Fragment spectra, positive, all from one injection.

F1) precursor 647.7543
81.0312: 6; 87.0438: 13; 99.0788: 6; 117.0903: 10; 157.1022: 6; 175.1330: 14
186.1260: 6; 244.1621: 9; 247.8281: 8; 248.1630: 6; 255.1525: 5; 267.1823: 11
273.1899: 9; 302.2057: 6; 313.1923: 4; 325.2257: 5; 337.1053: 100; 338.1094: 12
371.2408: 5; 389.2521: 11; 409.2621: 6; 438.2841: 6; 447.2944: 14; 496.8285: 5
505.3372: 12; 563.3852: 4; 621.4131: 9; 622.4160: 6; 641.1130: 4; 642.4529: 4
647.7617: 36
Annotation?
Fragments with one fitting formula: 117.0903 C6H13O2+, 87.0438 C4H7O2+. Elutes at 592 s.

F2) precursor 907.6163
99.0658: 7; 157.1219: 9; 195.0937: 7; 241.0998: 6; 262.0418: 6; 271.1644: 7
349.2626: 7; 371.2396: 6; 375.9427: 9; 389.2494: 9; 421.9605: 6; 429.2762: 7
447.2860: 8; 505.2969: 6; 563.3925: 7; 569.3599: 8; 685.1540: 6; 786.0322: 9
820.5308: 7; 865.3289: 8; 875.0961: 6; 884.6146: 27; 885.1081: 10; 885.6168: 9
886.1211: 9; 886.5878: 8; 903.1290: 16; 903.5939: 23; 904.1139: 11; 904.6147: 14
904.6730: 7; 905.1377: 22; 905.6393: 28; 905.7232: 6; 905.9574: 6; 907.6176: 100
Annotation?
Fragments with one fitting formula: 157.1219 C9H17O2+, 99.0658 C3H7N4+. Elutes at 610 s.

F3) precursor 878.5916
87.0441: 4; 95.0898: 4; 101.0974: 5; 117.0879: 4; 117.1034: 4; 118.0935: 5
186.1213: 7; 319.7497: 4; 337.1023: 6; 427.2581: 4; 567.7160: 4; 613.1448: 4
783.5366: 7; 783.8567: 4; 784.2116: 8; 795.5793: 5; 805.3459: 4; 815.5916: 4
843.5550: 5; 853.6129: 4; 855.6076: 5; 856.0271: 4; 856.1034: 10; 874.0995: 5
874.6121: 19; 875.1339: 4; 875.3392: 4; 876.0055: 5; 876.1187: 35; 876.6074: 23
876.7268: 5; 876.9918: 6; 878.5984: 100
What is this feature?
Neutral losses: H2O + NH3 to 843.5550. Fragments with one fitting formula: 87.0441 C4H7O2+. Elutes at 598 s.

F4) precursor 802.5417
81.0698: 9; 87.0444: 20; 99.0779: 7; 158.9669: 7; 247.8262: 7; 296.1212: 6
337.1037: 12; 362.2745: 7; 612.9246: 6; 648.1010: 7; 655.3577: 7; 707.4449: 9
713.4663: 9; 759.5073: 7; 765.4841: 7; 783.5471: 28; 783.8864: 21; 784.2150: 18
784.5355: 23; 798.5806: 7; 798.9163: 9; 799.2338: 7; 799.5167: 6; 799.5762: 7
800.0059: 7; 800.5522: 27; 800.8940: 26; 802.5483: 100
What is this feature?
Fragments with one fitting formula: 87.0444 C4H7O2+, 81.0698 C6H9+. Elutes at 604 s.

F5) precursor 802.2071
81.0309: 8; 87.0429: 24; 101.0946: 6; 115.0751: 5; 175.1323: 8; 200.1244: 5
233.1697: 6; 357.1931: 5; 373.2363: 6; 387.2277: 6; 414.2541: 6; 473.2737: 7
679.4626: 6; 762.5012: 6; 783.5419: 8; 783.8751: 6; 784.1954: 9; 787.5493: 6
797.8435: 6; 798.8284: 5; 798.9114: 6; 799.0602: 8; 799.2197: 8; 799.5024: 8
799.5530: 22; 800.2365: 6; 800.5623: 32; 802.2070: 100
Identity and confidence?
Neutral losses: H2O to 784.1954. Fragments with one fitting formula: 115.0751 C6H11O2+. Elutes at 610 s.

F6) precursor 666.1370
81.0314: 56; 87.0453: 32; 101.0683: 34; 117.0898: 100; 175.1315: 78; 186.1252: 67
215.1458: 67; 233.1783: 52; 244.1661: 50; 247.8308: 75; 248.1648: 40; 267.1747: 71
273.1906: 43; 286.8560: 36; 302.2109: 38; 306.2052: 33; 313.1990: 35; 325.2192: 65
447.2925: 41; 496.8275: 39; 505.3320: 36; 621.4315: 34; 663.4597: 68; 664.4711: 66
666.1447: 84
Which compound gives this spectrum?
Likely inorganic or metal-containing ion. This scan alone may not settle the call. Estimated probability 0.68. Elutes at 596 s.

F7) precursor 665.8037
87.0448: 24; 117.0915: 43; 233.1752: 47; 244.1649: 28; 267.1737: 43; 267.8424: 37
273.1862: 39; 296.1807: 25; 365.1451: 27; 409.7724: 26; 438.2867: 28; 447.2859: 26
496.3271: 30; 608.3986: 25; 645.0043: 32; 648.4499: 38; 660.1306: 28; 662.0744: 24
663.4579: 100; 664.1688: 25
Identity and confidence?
Likely inorganic or metal-containing ion. This scan alone may not settle the call. Estimated probability 0.78. Elutes at 594 s.

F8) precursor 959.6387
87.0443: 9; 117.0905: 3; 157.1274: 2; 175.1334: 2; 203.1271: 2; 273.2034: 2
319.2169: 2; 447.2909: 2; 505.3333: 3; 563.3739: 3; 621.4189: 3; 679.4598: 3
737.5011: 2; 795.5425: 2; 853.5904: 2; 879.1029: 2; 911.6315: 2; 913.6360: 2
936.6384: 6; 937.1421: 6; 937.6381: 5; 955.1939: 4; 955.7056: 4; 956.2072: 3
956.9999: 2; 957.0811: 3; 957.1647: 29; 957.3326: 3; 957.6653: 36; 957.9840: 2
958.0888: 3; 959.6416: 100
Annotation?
Fragments with one fitting formula: 117.0905 C6H13O2+, 87.0443 C4H7O2+. Elutes at 594 s.

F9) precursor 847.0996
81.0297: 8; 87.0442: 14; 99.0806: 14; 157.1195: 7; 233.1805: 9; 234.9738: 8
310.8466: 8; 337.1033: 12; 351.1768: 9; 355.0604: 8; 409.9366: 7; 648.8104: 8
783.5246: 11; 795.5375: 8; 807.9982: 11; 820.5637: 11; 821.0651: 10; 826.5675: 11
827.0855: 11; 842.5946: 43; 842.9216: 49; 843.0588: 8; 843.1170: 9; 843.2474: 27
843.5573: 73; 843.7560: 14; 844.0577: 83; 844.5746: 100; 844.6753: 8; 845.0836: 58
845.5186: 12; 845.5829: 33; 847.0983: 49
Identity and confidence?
Fragments with one fitting formula: 99.0806 C6H11O+, 87.0442 C4H7O2+. Elutes at 590 s.

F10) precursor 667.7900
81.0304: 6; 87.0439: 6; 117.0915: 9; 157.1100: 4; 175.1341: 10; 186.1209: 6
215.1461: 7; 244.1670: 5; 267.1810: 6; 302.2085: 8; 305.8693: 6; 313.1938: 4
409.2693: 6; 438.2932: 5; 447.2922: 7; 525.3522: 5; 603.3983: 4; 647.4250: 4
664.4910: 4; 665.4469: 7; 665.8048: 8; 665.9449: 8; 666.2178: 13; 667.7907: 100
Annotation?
Likely inorganic or metal-containing ion. This scan alone may not settle the call. Estimated probability 0.78. Elutes at 595 s.

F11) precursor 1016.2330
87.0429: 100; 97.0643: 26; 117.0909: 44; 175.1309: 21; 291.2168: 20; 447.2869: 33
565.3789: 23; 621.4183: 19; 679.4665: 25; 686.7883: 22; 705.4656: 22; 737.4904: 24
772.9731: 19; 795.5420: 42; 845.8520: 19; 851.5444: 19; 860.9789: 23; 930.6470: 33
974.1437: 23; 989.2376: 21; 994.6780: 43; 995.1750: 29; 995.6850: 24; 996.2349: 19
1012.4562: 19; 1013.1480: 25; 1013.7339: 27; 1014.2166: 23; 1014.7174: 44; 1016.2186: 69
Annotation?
Fragments with one fitting formula: 117.0909 C6H13O2+, 97.0643 C6H9O+. Elutes at 612 s.

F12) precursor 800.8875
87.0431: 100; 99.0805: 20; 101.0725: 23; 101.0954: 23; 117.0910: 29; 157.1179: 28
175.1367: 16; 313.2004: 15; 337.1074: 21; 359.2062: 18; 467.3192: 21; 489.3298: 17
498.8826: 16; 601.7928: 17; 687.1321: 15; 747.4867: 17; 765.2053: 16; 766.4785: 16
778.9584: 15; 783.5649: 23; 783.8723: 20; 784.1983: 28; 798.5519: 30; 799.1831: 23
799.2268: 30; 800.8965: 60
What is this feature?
Fragments with one fitting formula: 117.0910 C6H13O2+, 101.0954 C6H13O+, 99.0805 C6H11O+. Elutes at 607 s.

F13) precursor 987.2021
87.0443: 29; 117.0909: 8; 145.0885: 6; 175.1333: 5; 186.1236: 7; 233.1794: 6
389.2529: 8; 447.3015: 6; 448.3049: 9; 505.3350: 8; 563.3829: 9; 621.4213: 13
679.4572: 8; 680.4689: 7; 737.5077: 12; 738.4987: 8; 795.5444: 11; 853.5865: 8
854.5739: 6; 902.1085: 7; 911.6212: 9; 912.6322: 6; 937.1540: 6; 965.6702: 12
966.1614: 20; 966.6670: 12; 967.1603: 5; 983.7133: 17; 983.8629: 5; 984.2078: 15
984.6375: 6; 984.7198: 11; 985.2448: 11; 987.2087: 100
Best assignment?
Fragments with one fitting formula: 117.0909 C6H13O2+, 87.0443 C4H7O2+. Elutes at 603 s.

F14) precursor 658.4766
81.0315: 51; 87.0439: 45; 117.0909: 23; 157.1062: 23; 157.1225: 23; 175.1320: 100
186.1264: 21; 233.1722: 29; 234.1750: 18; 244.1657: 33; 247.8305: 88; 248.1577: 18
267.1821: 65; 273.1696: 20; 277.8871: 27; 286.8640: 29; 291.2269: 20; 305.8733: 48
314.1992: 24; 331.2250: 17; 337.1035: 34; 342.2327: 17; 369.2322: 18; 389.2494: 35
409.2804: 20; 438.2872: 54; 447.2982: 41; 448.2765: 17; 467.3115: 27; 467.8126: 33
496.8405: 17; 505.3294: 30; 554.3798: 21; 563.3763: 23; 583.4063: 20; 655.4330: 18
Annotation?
Fragments with one fitting formula: 157.1225 C9H17O2+, 117.0909 C6H13O2+, 87.0439 C4H7O2+. Elutes at 601 s.

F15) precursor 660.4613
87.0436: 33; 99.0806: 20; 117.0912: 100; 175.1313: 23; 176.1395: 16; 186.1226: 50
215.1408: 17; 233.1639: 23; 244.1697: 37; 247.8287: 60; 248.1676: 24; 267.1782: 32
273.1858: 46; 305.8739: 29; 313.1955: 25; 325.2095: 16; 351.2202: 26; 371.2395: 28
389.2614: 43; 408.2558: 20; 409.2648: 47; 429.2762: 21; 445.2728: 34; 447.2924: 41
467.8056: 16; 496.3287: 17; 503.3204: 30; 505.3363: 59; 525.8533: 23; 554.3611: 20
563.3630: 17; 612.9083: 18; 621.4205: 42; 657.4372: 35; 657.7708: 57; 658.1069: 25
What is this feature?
Fragments with one fitting formula: 117.0912 C6H13O2+, 99.0806 C6H11O+, 87.0436 C4H7O2+. Elutes at 599 s.

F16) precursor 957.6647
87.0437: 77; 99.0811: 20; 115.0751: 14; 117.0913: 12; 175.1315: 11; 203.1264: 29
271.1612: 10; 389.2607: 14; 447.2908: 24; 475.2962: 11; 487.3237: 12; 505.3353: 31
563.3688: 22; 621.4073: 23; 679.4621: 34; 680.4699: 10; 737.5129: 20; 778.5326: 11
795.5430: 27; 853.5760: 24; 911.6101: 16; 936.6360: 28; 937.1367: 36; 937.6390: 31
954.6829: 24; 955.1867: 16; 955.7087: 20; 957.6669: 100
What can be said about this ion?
Fragments with one fitting formula: 115.0751 C6H11O2+, 87.0437 C4H7O2+. Elutes at 591 s.

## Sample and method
Source: Homo sapiens
Mass spectrometer: maXis
Sample metadata: material: feces
Study: Danone fermentation study
Tags: fecal, fermentation, fermented foods
Accession: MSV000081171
